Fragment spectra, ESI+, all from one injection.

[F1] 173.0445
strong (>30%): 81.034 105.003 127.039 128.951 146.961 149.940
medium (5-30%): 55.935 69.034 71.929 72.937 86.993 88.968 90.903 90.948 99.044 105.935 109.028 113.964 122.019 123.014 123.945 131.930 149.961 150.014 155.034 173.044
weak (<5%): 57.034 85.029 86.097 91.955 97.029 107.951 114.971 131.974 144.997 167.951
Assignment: C7H9O5+; most likely C7H8O5 as [M+H]+. No structure assigned. Much of the strong signal is not assigned to this ion. tR 0.4 min.

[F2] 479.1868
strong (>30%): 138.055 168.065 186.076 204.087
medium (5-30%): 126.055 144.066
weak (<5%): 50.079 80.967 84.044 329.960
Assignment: [M+H-H2O]+ of C19H32N2O13; probably (NAG)(NAM)-None, CC(=O)NC1C(OC2C(CO)OC(O)C(NC(C)=O)C2OC(C)C(=O)O)OC(CO)C(O)C1O or a near isomer. Likely class: Organooxygen compounds. tR 0.5 min.
Assigned peaks: 126.055 C6H8NO2+; 138.055 C7H8NO2+; 144.066 C6H10NO3+; 168.065 C8H10NO3+; 186.076 C8H12NO4+; 204.087 C8H14NO5+
Chance of each structure: (NAG)(NAM)-None, CC(=O)NC1C(OC2C(CO)OC(O)C(NC(C)=O)C2OC(C)C(=O)O)OC(CO)C(O)C1O as [M+H-H2O]+, p=0.48; (NAG)(anNAM)-None, CC(=O)NC1C(OC2C3COC(O3)C(NC(C)=O)C2OC(C)C(=O)O)OC(CO)C(O)C1O as [M+H]+, p=0.07; beta-MurNAc-(1->4)-GlcpNAc, CC(=O)NC1C(O)OC(CO)C(OC2OC(CO)C(O)C(OC(C)C(=O)O)C2NC(C)=O)C1O as [M+H-H2O]+, p=0.07; CC(=O)NC1C(OC(=O)C(C)OC2C(O)C(CO)OC(O)C2NC(C)=O)OC(CO)C(O)C1O as [M+H-H2O]+, p=0.03; something else, p=0.35

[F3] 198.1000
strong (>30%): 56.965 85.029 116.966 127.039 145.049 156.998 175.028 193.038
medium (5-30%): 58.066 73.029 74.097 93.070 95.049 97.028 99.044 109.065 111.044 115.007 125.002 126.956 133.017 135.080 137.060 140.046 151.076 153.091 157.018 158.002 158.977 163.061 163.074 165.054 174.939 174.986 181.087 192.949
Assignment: Small ions: 93.070 C7H9+, 74.097 C4H12N+, 58.066 C3H8N+. Formula: undetermined. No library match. tR 0.6 min.

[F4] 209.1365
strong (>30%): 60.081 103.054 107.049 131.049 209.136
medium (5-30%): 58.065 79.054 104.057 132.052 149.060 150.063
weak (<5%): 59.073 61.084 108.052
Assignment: The ion is C12H18NO2+. What was isolated is the M+1 isotope of that ion. tR 0.6 min.

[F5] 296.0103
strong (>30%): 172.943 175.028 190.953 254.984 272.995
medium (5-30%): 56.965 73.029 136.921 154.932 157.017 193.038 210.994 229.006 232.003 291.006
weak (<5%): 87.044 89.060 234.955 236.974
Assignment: Ion formula probably C8H9Cl2FN5O2+. tR 0.6 min.
Assigned peaks: 73.029 C3H5O2+; 87.044 C4H7O2+; 175.028 C6H8ClN2O2+; 210.994 C5H6Cl2FN4+; 229.006 C5H8Cl2FN4O+; 236.974 C6H4Cl2FN4O+; 254.984 C6H6Cl2FN4O2+

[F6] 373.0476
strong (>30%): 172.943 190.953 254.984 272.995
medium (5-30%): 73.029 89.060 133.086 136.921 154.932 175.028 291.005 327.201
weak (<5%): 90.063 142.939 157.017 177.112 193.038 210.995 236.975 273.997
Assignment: Small ions: 89.060 C4H9O2+, 73.029 C3H5O2+. Formula: undetermined. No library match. tR 0.6 min.

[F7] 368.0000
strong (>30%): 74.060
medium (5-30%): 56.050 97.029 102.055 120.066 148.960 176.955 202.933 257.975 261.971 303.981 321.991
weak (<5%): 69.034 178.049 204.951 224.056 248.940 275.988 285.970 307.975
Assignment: Ion formula probably C11H16BrClN3O4+. tR 1.0 min.
Assigned peaks: 56.050 C3H6N+; 69.034 C4H5O+; 74.060 C3H8NO+; 97.029 C5H5O2+; 102.055 C4H8NO2+; 120.066 C4H10NO3+; 148.960 C4H6BrO+; 176.955 C5H6BrO2+; 202.933 C6H4BrO3+; 257.975 C9H9BrNO3+; 261.971 C8H9BrNO4+

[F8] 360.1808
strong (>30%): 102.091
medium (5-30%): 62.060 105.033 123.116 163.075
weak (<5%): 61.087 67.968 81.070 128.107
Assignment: Candidate ion formulas, none certain: C20H26NO5+ (score 0.56, explains 90%). Under C20H26NO5+: fragment formulas: 163.075 C10H11O2+, 123.116 C9H15+, 105.033 C7H5O+. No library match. tR 1.3 min.

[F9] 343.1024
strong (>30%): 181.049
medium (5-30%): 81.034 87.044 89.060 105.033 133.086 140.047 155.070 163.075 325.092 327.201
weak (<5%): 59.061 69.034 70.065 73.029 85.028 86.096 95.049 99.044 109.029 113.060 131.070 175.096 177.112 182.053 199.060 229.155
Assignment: Tentatively COc1cc(C(=O)OCC2OC(O)C(O)C(O)C2O)cc(OC)c1O or a related isomer (C15H20O10, [M+H-H2O]+). Likely class: Tannins. tR 2.0 min.
Assigned peaks: 69.034 C4H5O+; 81.034 C5H5O+; 87.044 C4H7O2+; 89.060 C4H9O2+; 105.033 C7H5O+; 155.070 C8H11O3+; 163.075 C10H11O2+; 181.049 C9H9O4+; 325.092 C15H17O8+
Chance of each structure: COc1cc(C(=O)OCC2OC(O)C(O)C(O)C2O)cc(OC)c1O as [M+H-H2O]+, p=0.44; Benzoic acid + 1O, 2MeO, O-Hex, COc1cc(C(=O)OC2OC(CO)C(O)C(O)C2O)cc(OC)c1O as [M+H-H2O]+, p=0.09; COc1cc2cc(OC)c1OC1OC(COC2=O)C(O)C(O)C1O as [M+H]+, p=0.03; something else, p=0.44

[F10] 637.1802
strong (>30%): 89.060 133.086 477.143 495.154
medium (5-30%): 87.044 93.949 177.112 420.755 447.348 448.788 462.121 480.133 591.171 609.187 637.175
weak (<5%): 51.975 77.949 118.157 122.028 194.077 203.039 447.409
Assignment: Candidate ion formulas, none certain: C22H37O21+ (score 0.64, explains 67%); C35H29N2O10+ (score 0.34, explains 67%). If right, neutral C22H36O21, [M+H]+. Under C22H37O21+: peaks explained: 609.187 C21H37O20+, 495.154 C16H31O17+, 477.143 C16H29O16+, 203.039 C4H11O9+, 177.112 C8H17O4+, 89.060 C4H9O2+, 87.044 C4H7O2+. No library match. tR 2.1 min.

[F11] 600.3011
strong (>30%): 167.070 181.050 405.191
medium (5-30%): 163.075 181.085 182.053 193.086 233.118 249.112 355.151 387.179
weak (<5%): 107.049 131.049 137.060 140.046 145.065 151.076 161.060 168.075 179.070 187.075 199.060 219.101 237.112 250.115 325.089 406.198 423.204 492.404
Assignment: Ion formula probably C29H46NO12+. tR 2.2 min.
Assigned peaks: 163.075 C10H11O2+; 167.070 C9H11O3+; 181.050 C9H9O4+; 181.085 C10H13O3+; 193.086 C11H13O3+; 233.118 C14H17O3+; 249.112 C14H17O4+; 405.191 C22H29O7+

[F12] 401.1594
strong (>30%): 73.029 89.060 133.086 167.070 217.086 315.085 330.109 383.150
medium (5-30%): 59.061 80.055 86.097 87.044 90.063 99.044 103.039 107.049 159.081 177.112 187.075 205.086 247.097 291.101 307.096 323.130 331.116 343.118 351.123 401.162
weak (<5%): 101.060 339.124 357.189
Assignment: Probably not a sample metabolite as such: calcium adduct ion, CaC16H29N2O7+. tR 2.3 min.

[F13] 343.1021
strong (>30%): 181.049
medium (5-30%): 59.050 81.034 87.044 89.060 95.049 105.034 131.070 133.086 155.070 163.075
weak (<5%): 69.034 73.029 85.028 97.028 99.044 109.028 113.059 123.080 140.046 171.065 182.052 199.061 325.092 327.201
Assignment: Tentatively COc1cc(C(=O)OCC2OC(O)C(O)C(O)C2O)cc(OC)c1O or a related isomer (C15H20O10, [M+H-H2O]+). Likely class: Tannins. tR 2.4 min.
Assigned peaks: 59.050 C3H7O+; 81.034 C5H5O+; 87.044 C4H7O2+; 89.060 C4H9O2+; 95.049 C6H7O+; 105.034 C7H5O+; 131.070 C6H11O3+; 155.070 C8H11O3+; 163.075 C10H11O2+; 181.049 C9H9O4+; 199.061 C9H11O5+; 325.092 C15H17O8+
Chance of each structure: COc1cc(C(=O)OCC2OC(O)C(O)C(O)C2O)cc(OC)c1O as [M+H-H2O]+, p=0.44; Benzoic acid + 1O, 2MeO, O-Hex, COc1cc(C(=O)OC2OC(CO)C(O)C(O)C2O)cc(OC)c1O as [M+H-H2O]+, p=0.09; COc1cc2cc(OC)c1OC1OC(COC2=O)C(O)C(O)C1O as [M+H]+, p=0.03; something else, p=0.44

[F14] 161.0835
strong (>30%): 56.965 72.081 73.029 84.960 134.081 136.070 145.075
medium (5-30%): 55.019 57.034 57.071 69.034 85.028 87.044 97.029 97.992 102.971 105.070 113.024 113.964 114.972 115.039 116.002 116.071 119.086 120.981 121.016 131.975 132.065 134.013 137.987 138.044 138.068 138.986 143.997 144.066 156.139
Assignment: Small ions: 119.086 C9H11+, 105.070 C8H9+, 72.081 C4H10N+, 57.071 C4H9+. Formula: undetermined. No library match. tR 2.5 min.

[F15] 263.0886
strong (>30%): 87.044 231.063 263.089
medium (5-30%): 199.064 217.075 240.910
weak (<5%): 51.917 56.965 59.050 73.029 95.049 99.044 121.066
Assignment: Ion formula probably C12H16NaO5+. tR 2.6 min.
Assigned peaks: 73.029 C3H5O2+; 87.044 C4H7O2+; 95.049 C6H7O+; 99.044 C5H7O2+; 231.063 C11H12NaO4+; 263.089 C12H16NaO5+ (precursor)

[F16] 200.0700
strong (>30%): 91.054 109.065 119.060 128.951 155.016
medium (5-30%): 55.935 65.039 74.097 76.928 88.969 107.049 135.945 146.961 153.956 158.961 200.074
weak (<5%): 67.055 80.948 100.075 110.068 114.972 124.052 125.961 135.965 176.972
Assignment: Ion formula probably C12H10NO2+. Another ion of the same compound would help confirm this. Much of the strong signal is not assigned to this ion. tR 2.9 min.

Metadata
Source given for the study: environmental samples
Mass spectrometer: Q Exactive
Study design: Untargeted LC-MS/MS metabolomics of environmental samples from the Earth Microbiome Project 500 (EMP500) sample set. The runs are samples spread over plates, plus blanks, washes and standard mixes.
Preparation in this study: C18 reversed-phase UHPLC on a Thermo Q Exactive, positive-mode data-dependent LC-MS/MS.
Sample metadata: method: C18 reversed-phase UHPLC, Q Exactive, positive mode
Dataset: EMP 500 Metabolomics
